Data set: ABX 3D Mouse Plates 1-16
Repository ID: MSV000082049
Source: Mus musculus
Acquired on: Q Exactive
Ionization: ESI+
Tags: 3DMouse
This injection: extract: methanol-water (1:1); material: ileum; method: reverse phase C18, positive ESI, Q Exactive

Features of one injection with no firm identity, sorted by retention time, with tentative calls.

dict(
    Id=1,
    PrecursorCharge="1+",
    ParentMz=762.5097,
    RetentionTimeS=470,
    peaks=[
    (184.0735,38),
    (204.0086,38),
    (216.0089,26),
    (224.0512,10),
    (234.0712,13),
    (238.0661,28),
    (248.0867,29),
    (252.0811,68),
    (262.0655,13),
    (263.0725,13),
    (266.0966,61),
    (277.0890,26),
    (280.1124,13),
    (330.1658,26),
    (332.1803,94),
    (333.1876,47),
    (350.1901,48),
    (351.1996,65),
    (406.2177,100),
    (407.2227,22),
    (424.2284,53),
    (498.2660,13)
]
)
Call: No confident formula. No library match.

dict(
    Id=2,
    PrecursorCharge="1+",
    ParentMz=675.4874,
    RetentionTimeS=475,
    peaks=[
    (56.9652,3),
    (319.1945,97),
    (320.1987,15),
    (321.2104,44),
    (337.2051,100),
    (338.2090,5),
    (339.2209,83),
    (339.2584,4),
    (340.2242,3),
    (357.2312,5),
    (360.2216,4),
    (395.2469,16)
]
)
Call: Tentative formulas, best first: C37H73O6P2+ (score 0.39, explains 94%). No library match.

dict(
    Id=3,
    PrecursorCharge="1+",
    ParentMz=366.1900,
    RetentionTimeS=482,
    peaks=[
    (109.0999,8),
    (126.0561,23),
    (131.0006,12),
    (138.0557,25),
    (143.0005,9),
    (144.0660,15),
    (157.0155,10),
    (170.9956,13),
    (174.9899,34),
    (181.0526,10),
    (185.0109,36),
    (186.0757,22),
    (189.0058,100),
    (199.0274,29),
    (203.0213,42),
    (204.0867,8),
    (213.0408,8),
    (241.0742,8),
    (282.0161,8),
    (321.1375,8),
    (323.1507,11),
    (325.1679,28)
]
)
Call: By mass alone: 144.0660 C6H10NO3+, 138.0557 C7H8NO2+. No confident formula. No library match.

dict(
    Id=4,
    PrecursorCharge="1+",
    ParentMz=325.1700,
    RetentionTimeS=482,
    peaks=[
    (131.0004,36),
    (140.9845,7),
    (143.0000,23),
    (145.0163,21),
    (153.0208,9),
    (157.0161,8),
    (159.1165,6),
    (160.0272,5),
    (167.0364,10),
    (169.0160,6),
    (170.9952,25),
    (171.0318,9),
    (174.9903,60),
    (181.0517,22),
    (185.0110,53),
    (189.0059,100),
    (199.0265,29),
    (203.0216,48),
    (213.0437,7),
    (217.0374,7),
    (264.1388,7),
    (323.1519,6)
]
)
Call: Probably not a sample metabolite as such: calcium adduct ion, CaC11H31N3O3S+.

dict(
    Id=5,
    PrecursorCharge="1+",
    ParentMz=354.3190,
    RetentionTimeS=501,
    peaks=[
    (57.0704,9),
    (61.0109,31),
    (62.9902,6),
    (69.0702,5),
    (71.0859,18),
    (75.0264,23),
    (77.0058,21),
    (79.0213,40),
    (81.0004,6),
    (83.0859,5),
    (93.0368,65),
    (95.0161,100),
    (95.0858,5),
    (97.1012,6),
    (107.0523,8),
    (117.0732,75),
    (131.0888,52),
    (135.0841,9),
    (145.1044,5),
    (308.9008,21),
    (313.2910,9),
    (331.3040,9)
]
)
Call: By mass alone: 97.1012 C7H13+, 71.0859 C5H11+, 57.0704 C4H9+. No confident formula. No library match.

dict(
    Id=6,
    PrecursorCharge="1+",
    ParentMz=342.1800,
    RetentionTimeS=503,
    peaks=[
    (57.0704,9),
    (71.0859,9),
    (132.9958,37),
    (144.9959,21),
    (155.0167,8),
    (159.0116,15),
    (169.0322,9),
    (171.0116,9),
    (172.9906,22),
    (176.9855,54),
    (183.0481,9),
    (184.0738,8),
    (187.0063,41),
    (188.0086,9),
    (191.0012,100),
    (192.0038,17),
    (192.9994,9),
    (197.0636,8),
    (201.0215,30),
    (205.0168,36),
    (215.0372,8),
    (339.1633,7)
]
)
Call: Probably not a sample metabolite as such: calcium adduct ion, CaC13H31N2O4Na+.

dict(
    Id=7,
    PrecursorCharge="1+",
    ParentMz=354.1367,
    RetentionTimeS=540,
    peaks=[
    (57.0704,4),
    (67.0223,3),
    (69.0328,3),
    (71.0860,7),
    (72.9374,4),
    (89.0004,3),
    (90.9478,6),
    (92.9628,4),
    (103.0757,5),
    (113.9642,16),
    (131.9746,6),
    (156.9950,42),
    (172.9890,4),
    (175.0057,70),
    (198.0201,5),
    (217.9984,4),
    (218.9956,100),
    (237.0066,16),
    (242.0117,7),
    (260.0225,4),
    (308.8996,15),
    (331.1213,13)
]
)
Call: By mass alone: 103.0757 C5H11O2+, 71.0860 C5H11+. No confident formula. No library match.

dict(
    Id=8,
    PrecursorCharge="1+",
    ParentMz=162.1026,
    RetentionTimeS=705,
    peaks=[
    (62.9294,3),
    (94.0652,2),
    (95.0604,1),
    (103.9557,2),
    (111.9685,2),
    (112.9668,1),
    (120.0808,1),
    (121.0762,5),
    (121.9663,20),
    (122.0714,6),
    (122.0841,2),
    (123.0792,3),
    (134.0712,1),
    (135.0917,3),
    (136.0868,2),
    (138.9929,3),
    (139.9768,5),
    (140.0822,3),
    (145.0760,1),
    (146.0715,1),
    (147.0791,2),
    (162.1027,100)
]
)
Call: Ion formula C9H12N3+; adduct and structure open. This scan alone may not settle the call.

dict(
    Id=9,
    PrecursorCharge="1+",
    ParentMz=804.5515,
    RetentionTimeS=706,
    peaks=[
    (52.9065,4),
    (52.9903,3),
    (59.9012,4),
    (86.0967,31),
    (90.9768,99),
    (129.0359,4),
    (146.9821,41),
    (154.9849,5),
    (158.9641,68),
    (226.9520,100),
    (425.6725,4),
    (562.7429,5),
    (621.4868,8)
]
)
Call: Ion formula C44H80NNaO8P+; adduct and structure open. This scan alone may not settle the call. Some main peaks are unassigned, so the spectrum may be mixed.

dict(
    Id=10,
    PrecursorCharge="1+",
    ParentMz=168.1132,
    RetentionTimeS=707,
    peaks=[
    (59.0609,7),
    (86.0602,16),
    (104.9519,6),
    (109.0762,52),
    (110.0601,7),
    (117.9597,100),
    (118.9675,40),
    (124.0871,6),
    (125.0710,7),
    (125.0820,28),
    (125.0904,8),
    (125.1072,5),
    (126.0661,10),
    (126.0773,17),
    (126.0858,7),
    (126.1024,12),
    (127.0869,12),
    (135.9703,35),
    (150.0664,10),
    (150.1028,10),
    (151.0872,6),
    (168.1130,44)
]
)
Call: C8H14N3O+; most likely C8H13N3O as [M+H]+. No structure assigned.

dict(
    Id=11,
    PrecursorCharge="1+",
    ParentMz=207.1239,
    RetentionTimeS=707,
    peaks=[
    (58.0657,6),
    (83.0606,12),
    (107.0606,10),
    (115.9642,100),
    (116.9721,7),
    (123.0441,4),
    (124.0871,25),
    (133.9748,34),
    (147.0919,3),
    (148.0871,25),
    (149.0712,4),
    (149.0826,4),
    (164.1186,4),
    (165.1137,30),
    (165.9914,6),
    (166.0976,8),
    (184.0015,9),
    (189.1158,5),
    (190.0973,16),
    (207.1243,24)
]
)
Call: Tentative composition C10H15N4O+. Some main peaks are unassigned, so the spectrum may be mixed.

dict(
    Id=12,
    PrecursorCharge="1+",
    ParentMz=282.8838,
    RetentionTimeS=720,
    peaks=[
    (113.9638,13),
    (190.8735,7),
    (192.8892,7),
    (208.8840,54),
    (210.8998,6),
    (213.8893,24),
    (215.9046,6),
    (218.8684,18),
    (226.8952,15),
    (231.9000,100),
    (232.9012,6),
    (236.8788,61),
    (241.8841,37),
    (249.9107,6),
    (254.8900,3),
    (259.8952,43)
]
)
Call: Reads as inorganic or metal-containing ion.
